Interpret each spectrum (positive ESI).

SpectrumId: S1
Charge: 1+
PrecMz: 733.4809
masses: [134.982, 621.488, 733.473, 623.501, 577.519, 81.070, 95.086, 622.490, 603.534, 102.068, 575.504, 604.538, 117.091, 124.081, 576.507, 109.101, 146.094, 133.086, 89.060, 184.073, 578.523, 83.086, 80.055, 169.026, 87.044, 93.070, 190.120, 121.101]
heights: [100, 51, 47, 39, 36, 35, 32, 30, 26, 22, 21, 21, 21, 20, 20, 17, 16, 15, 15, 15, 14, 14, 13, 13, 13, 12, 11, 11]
label: ["CH5NaO4P+", null, "C40H71NaO8P+ precursor", "C39H68NaO4+ (CH3O4P lost)", "C37H69O4+ (C3H2NaO4P lost)", "C6H9+", "C7H11+", null, "C39H71O4+ (CNaO4P lost)", null, "C37H67O4+ (C3H4NaO4P lost)", null, "C6H13O2+", null, null, "C8H13+", null, null, null, "C9H12O4+•", null, "C6H11+", null, null, "C4H7O2+", "C7H9+", null, "C9H13+"]
[M+Na]+ of C40H71O8P; a weak lead is CCCCCC=CCC=CCCCCCCCC(=O)OCC(COP(=O)(O)OC)OC(=O)CCCCCCCC=CCC=CCCCCC or something close to it. A better scan would help confirm this. Eluted at 6.5 min.
Candidates for C40H71O8P [M+Na]+, with the chance of each: 55% CCCCCC=CCC=CCCCCCCCC(=O)OCC(COP(=O)(O)OC)OC(=O)CCCCCCCC=CCC=CCCCCC | 3% CCC=CCC=CCC=CCCCCCCCCCC(=O)OC(COC(=O)CCCCCCCC=CCCCCCC)COP(=O)(O)OC | 42% other

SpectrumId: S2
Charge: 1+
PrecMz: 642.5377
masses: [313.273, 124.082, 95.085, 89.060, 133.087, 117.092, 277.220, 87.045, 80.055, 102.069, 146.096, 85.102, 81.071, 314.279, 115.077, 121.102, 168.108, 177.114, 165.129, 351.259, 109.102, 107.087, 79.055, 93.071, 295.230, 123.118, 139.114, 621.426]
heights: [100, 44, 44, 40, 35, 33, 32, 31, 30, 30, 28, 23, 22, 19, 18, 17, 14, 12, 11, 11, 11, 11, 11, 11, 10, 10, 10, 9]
Fragments with one fitting formula: 146.096 C10H12N+, 121.102 C9H13+, 95.085 C7H11+, 89.060 C4H9O2+. Possible markers: 89.060 (polyethylene glycol unit). Eluted at 6.5 min.

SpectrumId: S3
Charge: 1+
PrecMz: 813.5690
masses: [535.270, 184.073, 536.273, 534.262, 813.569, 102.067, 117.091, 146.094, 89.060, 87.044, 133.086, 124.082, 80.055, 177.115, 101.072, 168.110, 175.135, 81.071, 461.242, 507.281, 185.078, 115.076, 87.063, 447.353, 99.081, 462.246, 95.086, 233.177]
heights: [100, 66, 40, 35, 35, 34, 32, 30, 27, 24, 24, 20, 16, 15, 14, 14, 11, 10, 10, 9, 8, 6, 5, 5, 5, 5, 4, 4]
Fragments with one fitting formula: 133.086 C6H13O3+, 117.091 C6H13O2+, 115.076 C6H11O2+, 89.060 C4H9O2+, 87.044 C4H7O2+. Possible markers: 133.086 (polyethylene glycol unit), 89.060 (polyethylene glycol unit). Eluted at 6.4 min.

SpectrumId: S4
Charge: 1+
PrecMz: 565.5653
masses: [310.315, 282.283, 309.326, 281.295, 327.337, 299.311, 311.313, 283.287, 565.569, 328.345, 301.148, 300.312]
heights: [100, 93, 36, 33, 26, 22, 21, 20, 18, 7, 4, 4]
Composition C36H73N2O2+; not identified further. A better scan would help confirm this. Much of the strong signal is not assigned to this ion. Eluted at 6.6 min.

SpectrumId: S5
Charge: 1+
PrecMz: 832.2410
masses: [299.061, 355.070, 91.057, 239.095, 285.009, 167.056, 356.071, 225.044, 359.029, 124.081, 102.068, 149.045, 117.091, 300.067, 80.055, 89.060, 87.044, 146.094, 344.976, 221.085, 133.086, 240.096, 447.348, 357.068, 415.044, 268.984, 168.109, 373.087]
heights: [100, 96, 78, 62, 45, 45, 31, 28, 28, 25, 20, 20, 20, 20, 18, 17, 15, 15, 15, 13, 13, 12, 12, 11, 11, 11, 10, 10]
Likely siloxane background ion. Eluted at 6.5 min.

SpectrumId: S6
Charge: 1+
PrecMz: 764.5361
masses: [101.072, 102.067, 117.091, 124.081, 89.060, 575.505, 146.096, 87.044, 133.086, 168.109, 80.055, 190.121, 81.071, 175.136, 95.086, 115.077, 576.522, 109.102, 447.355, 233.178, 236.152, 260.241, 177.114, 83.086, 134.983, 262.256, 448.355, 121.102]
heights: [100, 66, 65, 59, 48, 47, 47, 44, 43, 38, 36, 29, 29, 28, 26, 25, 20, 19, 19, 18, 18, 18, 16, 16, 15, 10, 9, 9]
Fragments with one fitting formula: 133.086 C6H13O3+, 117.091 C6H13O2+, 89.060 C4H9O2+, 87.044 C4H7O2+. Possible markers: 133.086 (polyethylene glycol unit), 89.060 (polyethylene glycol unit). Eluted at 6.4 min.

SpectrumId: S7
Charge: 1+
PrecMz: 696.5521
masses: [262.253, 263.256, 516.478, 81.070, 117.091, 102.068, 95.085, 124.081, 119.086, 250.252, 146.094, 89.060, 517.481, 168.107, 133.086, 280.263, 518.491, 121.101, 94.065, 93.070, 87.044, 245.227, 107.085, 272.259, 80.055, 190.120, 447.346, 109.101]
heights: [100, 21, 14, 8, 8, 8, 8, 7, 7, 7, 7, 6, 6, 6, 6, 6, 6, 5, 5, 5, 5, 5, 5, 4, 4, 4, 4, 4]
Fragments with one fitting formula: 133.086 C6H13O3+, 121.101 C9H13+, 119.086 C9H11+, 117.091 C6H13O2+, 95.085 C7H11+, 94.065 C6H8N+, 89.060 C4H9O2+, 81.070 C6H9+. Eluted at 6.4 min.

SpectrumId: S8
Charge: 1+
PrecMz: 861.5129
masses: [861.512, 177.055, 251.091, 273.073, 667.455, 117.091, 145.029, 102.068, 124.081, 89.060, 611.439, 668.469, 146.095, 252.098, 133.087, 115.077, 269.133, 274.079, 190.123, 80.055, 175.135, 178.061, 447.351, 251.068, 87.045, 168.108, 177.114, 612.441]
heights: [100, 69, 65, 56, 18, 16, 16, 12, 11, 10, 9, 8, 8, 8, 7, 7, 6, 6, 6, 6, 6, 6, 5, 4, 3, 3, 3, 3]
Fragments with one fitting formula: 117.091 C6H13O2+, 89.060 C4H9O2+. Eluted at 6.5 min.

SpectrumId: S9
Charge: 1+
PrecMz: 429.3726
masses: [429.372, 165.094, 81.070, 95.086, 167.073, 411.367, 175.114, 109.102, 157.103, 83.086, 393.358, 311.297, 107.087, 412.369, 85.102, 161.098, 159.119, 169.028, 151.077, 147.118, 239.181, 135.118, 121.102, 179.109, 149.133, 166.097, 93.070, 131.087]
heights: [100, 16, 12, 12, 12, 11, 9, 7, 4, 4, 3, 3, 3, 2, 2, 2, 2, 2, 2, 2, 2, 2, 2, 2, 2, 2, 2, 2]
Composition C29H49O2+; not identified further. A better scan would help confirm this. Eluted at 6.4 min.

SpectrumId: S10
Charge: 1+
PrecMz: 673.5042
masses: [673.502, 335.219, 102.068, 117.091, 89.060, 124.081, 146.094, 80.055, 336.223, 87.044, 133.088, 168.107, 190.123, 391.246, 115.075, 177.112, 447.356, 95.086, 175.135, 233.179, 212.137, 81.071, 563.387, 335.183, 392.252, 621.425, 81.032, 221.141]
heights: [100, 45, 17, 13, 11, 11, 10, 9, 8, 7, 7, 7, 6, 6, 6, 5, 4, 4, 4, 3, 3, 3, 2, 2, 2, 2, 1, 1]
Fragments with one fitting formula: 117.091 C6H13O2+, 115.075 C6H11O2+, 89.060 C4H9O2+, 87.044 C4H7O2+. Possible markers: 89.060 (polyethylene glycol unit). Eluted at 6.5 min.

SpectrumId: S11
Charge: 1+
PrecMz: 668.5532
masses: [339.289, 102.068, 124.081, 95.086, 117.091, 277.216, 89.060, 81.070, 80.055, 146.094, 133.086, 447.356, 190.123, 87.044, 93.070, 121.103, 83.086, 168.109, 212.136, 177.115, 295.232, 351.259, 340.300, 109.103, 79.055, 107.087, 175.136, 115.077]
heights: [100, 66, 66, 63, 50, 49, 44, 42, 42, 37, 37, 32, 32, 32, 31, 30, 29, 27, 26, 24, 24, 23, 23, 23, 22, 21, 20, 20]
Fragments with one fitting formula: 133.086 C6H13O3+, 117.091 C6H13O2+, 95.086 C7H11+, 93.070 C7H9+, 89.060 C4H9O2+, 87.044 C4H7O2+, 81.070 C6H9+. Possible markers: 133.086 (polyethylene glycol unit), 89.060 (polyethylene glycol unit). Eluted at 6.5 min.

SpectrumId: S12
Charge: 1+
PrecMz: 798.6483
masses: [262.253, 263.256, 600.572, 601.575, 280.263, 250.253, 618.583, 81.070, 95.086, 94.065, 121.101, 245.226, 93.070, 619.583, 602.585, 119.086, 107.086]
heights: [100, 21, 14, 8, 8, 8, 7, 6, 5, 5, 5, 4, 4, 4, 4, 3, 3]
label: ["C18H32N+", null, "C40H74NO2+ (C6H14O7 lost)", "C37H77O5+ (C9H11NO4 lost)", "C18H34NO+", "C17H32N+", "C40H76NO3+ (C6H12O6 lost)", "C6H9+", "C7H11+", "C6H8N+", "C9H13+", "C18H29+", "C7H9+", null, null, null, null]
Tentatively the lipid HexCer 40:2;O3 (C46H87NO9, [M+H]+). Eluted at 6.5 min.

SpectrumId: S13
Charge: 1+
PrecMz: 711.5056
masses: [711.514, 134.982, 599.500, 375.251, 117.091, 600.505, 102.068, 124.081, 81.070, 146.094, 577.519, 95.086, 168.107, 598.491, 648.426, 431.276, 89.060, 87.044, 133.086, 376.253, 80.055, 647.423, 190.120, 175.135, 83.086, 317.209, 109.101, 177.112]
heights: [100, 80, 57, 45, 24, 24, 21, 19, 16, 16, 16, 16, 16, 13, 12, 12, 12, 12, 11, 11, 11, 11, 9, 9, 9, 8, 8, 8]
Fragments with one fitting formula: 133.086 C6H13O3+, 117.091 C6H13O2+, 109.101 C8H13+, 95.086 C7H11+, 89.060 C4H9O2+, 87.044 C4H7O2+, 83.086 C6H11+, 81.070 C6H9+. Eluted at 6.4 min.

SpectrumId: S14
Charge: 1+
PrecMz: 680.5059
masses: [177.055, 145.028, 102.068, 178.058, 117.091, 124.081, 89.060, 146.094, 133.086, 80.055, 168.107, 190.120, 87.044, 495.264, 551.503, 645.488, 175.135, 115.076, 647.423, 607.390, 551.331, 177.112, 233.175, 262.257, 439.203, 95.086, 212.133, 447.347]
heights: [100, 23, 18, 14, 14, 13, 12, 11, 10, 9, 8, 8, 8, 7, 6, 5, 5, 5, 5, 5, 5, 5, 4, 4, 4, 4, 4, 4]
Fragments with one fitting formula: 133.086 C6H13O3+, 117.091 C6H13O2+, 115.076 C6H11O2+, 89.060 C4H9O2+, 87.044 C4H7O2+. Eluted at 6.4 min.

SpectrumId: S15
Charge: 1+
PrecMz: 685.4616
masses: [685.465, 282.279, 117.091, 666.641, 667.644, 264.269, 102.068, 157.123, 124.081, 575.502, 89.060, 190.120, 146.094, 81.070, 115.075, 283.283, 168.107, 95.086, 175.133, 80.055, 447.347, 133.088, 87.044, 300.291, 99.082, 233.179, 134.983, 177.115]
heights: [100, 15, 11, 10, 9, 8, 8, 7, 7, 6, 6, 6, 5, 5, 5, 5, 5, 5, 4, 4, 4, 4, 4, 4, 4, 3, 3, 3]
Fragments with one fitting formula: 157.123 C9H17O2+, 117.091 C6H13O2+, 115.075 C6H11O2+, 95.086 C7H11+, 89.060 C4H9O2+, 87.044 C4H7O2+, 81.070 C6H9+. Possible markers: 89.060 (polyethylene glycol unit). Eluted at 6.5 min.

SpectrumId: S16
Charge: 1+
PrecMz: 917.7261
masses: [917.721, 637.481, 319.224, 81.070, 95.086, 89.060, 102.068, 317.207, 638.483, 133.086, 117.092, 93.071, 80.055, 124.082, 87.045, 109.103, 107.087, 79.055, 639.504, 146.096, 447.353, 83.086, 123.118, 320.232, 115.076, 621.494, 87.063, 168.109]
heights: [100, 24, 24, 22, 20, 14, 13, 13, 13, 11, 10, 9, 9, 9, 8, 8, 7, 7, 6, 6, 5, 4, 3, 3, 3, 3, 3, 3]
Fragments with one fitting formula: 133.086 C6H13O3+, 95.086 C7H11+, 89.060 C4H9O2+, 83.086 C6H11+, 81.070 C6H9+. Possible markers: 133.086 (polyethylene glycol unit), 89.060 (polyethylene glycol unit). Eluted at 6.5 min.

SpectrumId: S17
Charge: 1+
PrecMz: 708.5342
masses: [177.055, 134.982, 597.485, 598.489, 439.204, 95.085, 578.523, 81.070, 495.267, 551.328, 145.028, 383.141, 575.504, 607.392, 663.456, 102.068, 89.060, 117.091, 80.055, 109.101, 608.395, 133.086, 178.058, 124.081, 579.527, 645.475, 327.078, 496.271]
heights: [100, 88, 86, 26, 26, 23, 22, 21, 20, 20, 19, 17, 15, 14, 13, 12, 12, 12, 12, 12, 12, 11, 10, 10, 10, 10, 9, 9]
Probably PE O-36:4, C41H76NO7P, as [M+H-H2O]+. Eluted at 6.4 min.

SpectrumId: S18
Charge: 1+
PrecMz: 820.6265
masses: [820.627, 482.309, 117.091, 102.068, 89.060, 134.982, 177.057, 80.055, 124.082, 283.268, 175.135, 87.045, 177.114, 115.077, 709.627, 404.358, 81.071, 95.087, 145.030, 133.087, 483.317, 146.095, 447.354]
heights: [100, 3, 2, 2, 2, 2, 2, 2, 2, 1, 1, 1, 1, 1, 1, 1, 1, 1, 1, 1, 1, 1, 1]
label: ["C46H87NNaO9+ precursor", "C24H45NNaO7+", "C6H13O2+", null, null, null, "C13H7N+•", null, null, null, "C12H17N+•", "C4H7O2+", null, null, null, null, "C6H9+", "C7H11+", null, null, null, "C8H13NNa+", null]
Probably HexCer 40:2;O3, C46H87NO9, as [M+Na]+. Another ion of the same compound would help confirm this. Eluted at 6.5 min.

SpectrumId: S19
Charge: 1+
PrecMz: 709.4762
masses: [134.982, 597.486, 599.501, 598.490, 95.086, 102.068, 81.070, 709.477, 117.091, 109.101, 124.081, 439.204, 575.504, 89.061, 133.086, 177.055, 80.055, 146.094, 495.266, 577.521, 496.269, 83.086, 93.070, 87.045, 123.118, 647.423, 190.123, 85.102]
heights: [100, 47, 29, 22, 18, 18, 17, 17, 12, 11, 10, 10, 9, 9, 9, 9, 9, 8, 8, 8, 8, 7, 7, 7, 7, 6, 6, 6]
label: ["CH5NaO4P+", null, "C37H68NaO4+ (CH3O4P lost)", null, "C7H11+", null, "C6H9+", "C38H71NaO8P+ precursor", "C6H13O2+", "C8H13+", null, null, null, null, null, "C10H9O3+", null, null, null, "C37H69O4+ (CH2NaO4P lost)", null, "C6H11+", "C7H9+", "C4H7O2+", null, null, null, "C6H13+"]
[M+Na]+ of C38H71O8P; a weak lead is CCCCCC=CCC=CCCCCCCCCCC(=O)OC(COC(=O)CCCCCCCCCCCCC)COP(=O)(O)OC or something close to it. Eluted at 6.4 min.
Candidates for C38H71O8P [M+Na]+, with the chance of each: 21% CCCCCC=CCC=CCCCCCCCC(=O)OC(COC(=O)CCCCCCCCCCCCCCC)COP(=O)(O)OC | 4% CCCC=CCC=CCCCCCCCC(=O)OC(COC(=O)CCCCCCCCCCCCCCCCC)COP(=O)(O)OC | 3% CCCCCC=CCC=CCCCCCCCCCC(=O)OC(COC(=O)CCCCCCCCCCCCC)COP(=O)(O)OC | 3% CCCCCCC=CCC=CCCCCCCCC(=O)OC(COC(=O)CCCCCCCCCCCCCC)COP(=O)(O)OC | 69% other

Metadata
Source: Zea mays
Instrument: Q-Exactive
Preparation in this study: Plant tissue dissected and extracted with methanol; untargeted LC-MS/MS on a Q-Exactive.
Run details: extract: methanol; treatment: untreated control; material: corn plant tissue
Data set: Corn-Bacillus Interaction V
Tags: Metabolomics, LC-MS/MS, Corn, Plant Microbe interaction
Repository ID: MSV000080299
